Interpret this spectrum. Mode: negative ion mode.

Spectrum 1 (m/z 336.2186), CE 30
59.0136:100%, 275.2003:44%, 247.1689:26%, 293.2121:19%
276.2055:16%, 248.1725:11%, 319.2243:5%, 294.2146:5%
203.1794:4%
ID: Mass differences fit HNCO to 293.2121. Small ions: 59.0136 C2H3O2-. No confident formula. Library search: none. It comes off at 283 s.

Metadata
Organism: Medicago sativa (alfalfa silage)
MS platform: Thermo Orbitrap Exploris 120
Treatment: no inoculation (water spray control)
Material: alfalfa silage
Method: negative mode
Run details: factor: No inoculation; sample source: CK Silage; chromatography: Reversed phase; Phenomenex Kinetex HILIC (50 x 2.1 mm, 2.6 μm)
Title: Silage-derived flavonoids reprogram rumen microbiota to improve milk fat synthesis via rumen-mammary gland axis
